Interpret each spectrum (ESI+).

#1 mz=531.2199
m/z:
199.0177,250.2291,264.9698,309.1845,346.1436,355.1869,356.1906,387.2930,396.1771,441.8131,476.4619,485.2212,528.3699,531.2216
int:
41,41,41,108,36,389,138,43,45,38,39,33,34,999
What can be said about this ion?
Ion formula probably C26H36NaO10+. Eluted at 3.8 min.
Annotated peaks: 309.1845 = C21H25O2+ | 355.1869 = C20H28NaO4+ | 531.2216 = precursor

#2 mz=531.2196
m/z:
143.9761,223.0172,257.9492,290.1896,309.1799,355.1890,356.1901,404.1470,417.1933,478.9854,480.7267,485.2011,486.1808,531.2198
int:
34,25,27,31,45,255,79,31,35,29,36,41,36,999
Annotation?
Ion formula probably C26H36NaO10+. Eluted at 3.9 min.
Annotated peaks: 309.1799 = C19H26NaO2+ | 417.1933 = C23H29O7+ | 531.2198 = precursor

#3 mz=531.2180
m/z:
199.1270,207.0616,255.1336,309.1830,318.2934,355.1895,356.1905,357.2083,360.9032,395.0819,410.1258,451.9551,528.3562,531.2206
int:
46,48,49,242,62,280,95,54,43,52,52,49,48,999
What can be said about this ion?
Ion formula probably C26H36NaO10+. Eluted at 3.9 min.
Annotated peaks: 207.0616 = C9H12NaO4+ | 255.1336 = C15H20NaO2+ | 531.2206 = precursor

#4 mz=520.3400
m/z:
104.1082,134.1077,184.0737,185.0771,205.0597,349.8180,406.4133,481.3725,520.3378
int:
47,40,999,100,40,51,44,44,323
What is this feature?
Ion C26H51NO7P+, likely [M+H]+ of C26H50NO7P; structure open. Class: Glycerophospholipids. A better scan would help confirm this. Eluted at 4.2 min.
Annotated peaks: 104.1082 = C5H14NO+ | 205.0597 = C8H14O4P+ | 520.3378 = precursor

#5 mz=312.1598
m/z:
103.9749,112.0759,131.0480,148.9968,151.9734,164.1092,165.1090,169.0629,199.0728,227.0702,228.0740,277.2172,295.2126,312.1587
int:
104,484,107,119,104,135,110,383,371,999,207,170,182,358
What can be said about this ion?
Tentatively Piperettine, O=C(C=CC=CC=Cc1ccc2c(c1)OCO2)N1CCCCC1 (C19H21NO3, [M+H]+). Eluted at 4.2 min.
Possible structures for C19H21NO3 [M+H]+ (probability): Piperettine, O=C(C=CC=CC=Cc1ccc2c(c1)OCO2)N1CCCCC1 (0.50) | other (0.50)
Annotated peaks: 112.0759 = C6H10NO+ | 131.0480 = C9H7O+ | 169.0629 = C12H9O+ | 199.0728 = C13H11O2+ | 227.0702 = C14H11O3+ loss of C5H11N | 312.1587 = precursor

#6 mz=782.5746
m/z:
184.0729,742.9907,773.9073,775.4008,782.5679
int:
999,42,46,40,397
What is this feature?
Ion formula probably C44H81NO8P+. Eluted at 4.3 min.

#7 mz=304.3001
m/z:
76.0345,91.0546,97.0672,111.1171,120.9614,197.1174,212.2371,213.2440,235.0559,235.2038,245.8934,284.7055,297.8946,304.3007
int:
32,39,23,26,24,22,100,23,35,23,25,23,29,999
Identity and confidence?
The ion is C21H38N+. Eluted at 4.3 min.

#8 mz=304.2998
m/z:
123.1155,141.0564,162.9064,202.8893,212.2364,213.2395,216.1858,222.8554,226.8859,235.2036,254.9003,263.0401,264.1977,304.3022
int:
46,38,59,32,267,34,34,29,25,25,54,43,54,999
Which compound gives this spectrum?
Candidate ion formulas, none certain: C21H38N+, score 0.20. Eluted at 4.3 min.

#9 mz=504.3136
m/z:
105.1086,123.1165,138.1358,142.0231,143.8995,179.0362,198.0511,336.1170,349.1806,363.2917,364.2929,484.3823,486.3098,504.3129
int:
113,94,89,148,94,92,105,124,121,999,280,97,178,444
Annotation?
A weak lead: LPE 20:3, C25H46NO7P, [M+H]+. A better scan would help confirm this. Eluted at 4.3 min.
Annotated peaks: 123.1165 = C9H15+ | 198.0511 = C5H13NO5P+ | 336.1170 = C13H23NO7P+

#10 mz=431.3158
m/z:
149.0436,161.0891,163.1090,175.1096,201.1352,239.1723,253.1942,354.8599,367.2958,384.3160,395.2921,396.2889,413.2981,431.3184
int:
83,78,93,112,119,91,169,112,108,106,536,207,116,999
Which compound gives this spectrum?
Ion formula probably C27H43O4+. Eluted at 4.4 min.

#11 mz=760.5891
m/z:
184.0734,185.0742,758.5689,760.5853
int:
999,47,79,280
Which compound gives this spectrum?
Ion C42H83NO8P+, likely [M+H]+ of C42H82NO8P; structure open. Class: Glycerophospholipids. Eluted at 4.5 min.

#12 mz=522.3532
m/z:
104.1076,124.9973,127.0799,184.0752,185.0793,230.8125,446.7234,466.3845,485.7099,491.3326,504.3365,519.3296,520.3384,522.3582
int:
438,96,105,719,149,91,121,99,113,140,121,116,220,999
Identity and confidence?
Ion formula probably C26H53NO7P+. Eluted at 4.5 min.

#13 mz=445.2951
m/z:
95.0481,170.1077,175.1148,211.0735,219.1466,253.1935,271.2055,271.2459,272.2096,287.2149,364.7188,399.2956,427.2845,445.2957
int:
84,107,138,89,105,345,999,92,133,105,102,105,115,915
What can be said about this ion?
Ion formula probably C27H41O5+. Eluted at 4.6 min.
Annotated peaks: 95.0481 = C6H7O+ | 211.0735 = C14H11O2+ | 253.1935 = C19H25+ | 271.2055 = C19H27O+ | 427.2845 = C27H39O4+ loss of H2O | 445.2957 = precursor

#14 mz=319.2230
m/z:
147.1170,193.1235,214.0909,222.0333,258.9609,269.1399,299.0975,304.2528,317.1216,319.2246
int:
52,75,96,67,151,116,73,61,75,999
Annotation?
Ion formula probably C18H32NaO3+. This ion alone may not settle the call. Eluted at 4.7 min.

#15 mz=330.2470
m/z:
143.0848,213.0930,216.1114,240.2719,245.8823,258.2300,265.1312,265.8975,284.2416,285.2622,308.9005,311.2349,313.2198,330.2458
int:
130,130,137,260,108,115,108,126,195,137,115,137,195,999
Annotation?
Mass differences fit NH3 to 313.2198, CH2O2 to 284.2416. Eluted at 4.7 min.

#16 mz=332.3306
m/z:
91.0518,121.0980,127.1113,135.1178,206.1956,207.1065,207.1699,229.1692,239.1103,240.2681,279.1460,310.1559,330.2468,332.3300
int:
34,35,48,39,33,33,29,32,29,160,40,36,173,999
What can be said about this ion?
The ion is C23H42N+. Eluted at 4.7 min.

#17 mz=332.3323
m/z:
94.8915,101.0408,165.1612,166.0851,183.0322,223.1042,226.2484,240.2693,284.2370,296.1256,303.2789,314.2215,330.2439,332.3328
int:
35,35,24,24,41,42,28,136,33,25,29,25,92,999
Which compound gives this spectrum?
[M]+ of C23H42N; a weak lead is Benzyl-dimethyl-tetradecylammonium, CCCCCCCCCCCCCC[N+](C)(C)Cc1ccccc1 or something close to it. Eluted at 4.7 min.

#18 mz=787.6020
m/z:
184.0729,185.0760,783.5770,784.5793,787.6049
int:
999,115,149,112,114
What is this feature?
Ion formula probably C44H85NO8P+. The selected precursor is its M+1 isotope peak. Eluted at 4.8 min.

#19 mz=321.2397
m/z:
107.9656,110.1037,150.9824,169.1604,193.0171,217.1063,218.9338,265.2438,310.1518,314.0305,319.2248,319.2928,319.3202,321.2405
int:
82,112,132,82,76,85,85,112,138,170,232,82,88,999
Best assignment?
Ion formula probably C20H33O3+. A better scan would help confirm this. Eluted at 4.8 min.

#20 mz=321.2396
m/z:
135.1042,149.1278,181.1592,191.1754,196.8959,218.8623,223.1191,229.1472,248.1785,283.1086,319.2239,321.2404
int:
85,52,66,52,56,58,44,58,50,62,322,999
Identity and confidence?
The ion is C20H33O3+. A better scan would help confirm this. Eluted at 4.8 min.

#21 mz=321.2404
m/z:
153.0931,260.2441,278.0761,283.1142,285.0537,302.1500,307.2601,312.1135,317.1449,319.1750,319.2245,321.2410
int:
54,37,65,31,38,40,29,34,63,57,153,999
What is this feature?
The ion is C20H33O3+. A better scan would help confirm this. Eluted at 4.8 min.

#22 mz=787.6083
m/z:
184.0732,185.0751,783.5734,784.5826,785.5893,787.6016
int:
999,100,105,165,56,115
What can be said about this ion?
Ion formula probably C44H85NO8P+. The selected precursor is its M+1 isotope peak. Eluted at 4.8 min.

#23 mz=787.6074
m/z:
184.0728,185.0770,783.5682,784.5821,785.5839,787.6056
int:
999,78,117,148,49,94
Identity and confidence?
Ion formula probably C44H85NO8P+. The selected precursor is its M+1 isotope peak. Eluted at 4.8 min.

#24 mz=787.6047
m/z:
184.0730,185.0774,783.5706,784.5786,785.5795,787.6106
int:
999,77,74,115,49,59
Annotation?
Ion formula probably C44H85NO8P+. Class: Glycerophospholipids. The selected precursor is its M+1 isotope peak. Eluted at 4.9 min.

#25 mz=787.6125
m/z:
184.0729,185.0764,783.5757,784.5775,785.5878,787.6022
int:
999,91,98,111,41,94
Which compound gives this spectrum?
Ion formula probably C44H85NO8P+. The selected precursor is its M+1 isotope peak. Eluted at 4.9 min.

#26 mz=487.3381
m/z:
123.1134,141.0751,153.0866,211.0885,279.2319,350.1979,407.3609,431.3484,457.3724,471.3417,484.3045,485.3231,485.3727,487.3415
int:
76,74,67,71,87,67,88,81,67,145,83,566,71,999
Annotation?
Ion formula probably C28H48NaO5+. This ion alone may not settle the call. Eluted at 4.9 min.

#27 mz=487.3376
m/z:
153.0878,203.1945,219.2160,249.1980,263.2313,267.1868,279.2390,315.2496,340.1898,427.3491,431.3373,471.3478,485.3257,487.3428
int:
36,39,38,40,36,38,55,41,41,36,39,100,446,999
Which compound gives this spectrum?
Ion formula probably C28H48NaO5+. This ion alone may not settle the call. Eluted at 4.9 min.

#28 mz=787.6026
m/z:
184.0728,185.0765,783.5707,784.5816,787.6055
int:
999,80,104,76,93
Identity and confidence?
Ion formula probably C44H85NO8P+. The selected precursor is its M+1 isotope peak. Eluted at 4.9 min.

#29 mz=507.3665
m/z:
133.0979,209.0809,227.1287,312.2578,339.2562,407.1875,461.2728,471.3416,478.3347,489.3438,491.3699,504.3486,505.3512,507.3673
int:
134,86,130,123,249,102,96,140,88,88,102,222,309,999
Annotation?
Ion formula probably C30H51O6+. A better scan would help confirm this. Eluted at 5.0 min.

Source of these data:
Organism: Homo sapiens
MS platform: maXis
Study: DrugMetabolism
Tags: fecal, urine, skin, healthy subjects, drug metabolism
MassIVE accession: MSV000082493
